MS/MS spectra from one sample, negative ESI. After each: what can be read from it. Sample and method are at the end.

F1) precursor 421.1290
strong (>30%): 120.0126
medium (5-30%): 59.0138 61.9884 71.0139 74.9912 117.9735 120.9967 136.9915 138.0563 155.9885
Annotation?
Low-mass fragments fit 138.0563 C7H8NO2-, 71.0139 C3H3O2-, 59.0138 C2H3O2-. Candidate ion formulas, none certain: C16H25N2O9S- (78% of fragment height). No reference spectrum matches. Energy setting: 27.5.

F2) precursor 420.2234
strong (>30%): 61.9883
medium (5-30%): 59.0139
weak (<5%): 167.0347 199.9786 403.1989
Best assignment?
Candidate ion formulas, none certain: C19H34NO9- (76% of fragment height). If C19H34NO9-: fragments: 167.0347 C8H7O4-, 59.0139 C2H3O2-. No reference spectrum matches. Energy setting: 27.5.

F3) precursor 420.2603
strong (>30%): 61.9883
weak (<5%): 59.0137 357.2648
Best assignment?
Tentative composition C20H38NO8-. Estimated probability 0.89. Energy setting: 27.5.
Peak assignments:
- 59.0137 = C2H3O2-

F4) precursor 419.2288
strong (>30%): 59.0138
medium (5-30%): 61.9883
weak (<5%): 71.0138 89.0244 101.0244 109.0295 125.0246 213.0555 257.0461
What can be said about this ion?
Tentative composition C20H35O9-. Estimated probability 0.86. Energy setting: 27.5.
Peak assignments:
- 213.0555 = C13H9O3-
- 71.0138 = C3H3O2-
- 59.0138 = C2H3O2-

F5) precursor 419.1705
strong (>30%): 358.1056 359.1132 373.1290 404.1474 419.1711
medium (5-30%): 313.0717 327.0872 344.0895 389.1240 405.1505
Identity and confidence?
Composition C22H27O8-; not identified further. Energy setting: 27.5.

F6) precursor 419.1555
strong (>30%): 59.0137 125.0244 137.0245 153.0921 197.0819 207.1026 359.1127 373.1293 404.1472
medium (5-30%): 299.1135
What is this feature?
Low-mass fragments fit 137.0245 C7H5O3-, 125.0244 C6H5O3-, 59.0137 C2H3O2-. Commonly read as 137.0245 (hydroxybenzoate), though other structures fit. No confident formula. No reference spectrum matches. Energy setting: 27.5.

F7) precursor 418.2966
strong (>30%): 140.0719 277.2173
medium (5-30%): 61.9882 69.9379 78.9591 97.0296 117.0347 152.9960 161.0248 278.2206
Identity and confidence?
Candidate ion formulas, none certain: C25H40NO4- (69% of fragment height). The first would be C25H41NO4 as [M-H]-. If C25H40NO4-: main product ions: 277.2173 C18H29O2-, 161.0248 C9H5O3-, 140.0719 C7H10NO2-, 117.0347 C8H5O-, 97.0296 C5H5O2-. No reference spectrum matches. Energy setting: 27.5.

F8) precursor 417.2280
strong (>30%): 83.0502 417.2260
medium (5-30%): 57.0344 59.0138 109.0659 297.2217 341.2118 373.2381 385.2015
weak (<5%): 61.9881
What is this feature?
Precursor loses CH4O to 385.2015, CO2 to 373.2381. Low-mass fragments fit 109.0659 C7H9O-, 83.0502 C5H7O-, 59.0138 C2H3O2-, 57.0344 C3H5O-. No confident formula. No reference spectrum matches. Energy setting: 27.5.

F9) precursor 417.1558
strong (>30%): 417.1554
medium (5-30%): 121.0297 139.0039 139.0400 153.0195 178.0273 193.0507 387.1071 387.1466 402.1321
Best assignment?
Composition C22H25O8-; not identified further. Estimated probability 1.00. Energy setting: 27.5.
Peak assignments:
- 417.1554 = C22H25O8- precursor
- 402.1321 = C21H22O8-•
- 387.1466 = C21H23O7-
- 193.0507 = C10H9O4-
- 178.0273 = C9H6O4-•
- 153.0195 = C7H5O4-
- 139.0400 = C7H7O3-
- 121.0297 = C7H5O2-

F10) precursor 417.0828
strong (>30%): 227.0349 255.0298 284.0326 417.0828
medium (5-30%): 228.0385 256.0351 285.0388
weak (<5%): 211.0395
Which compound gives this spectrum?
[M-H]- of C20H18O10; probably Juglanin, O=c1c(OC2OC(CO)C(O)C2O)c(-c2ccc(O)cc2)oc2cc(O)cc(O)c12 or a near isomer. Estimated probability 0.85. Energy setting: 27.5.
Peak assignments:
- 417.0828 = C20H17O10- precursor
- 284.0326 = C15H8O6-•
- 227.0349 = C13H7O4-
Possible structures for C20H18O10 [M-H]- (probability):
- Juglanin, O=c1c(OC2OC(CO)C(O)C2O)c(-c2ccc(O)cc2)oc2cc(O)cc(O)c12 0.20
- Kaempferol-3-O-arabinoside, O=c1c(OC2OCC(O)C(O)C2O)c(-c2ccc(O)cc2)oc2cc(O)cc(O)c12 0.14
- not listed 0.66

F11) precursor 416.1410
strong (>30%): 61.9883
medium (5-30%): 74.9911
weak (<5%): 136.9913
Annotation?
No confident formula. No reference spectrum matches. Energy setting: 27.5.

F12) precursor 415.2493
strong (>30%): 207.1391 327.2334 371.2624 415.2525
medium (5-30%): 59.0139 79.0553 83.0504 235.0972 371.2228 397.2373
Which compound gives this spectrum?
Low-mass fragments fit 83.0504 C5H7O-, 79.0553 C6H7-, 59.0139 C2H3O2-. No confident formula. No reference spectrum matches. Energy setting: 27.5.

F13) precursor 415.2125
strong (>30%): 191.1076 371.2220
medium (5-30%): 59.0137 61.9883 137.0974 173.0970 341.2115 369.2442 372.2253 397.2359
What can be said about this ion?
Tentative composition C24H31O6-. Energy setting: 27.5.

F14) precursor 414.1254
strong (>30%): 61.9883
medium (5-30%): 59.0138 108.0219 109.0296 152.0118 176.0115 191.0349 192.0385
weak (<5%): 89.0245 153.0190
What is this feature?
Low-mass fragments fit 109.0296 C6H5O2-, 59.0138 C2H3O2-. No confident formula. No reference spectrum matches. Energy setting: 27.5.

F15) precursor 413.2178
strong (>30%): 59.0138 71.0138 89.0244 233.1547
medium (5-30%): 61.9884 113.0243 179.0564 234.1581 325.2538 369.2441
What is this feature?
Tentative composition C21H33O8-. Estimated probability 0.83. Energy setting: 27.5.
Peak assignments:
- 233.1547 = C15H21O2-
- 179.0564 = C6H11O6-
- 113.0243 = C5H5O3-
- 89.0244 = C3H5O3-
- 71.0138 = C3H3O2-
- 59.0138 = C2H3O2-

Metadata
Organism listed for the study: Laurus nobilis
Instrument: Q Exactive
Dataset: Reference metabolome of Laurus nobilis, several tissues, redundant spectra removed
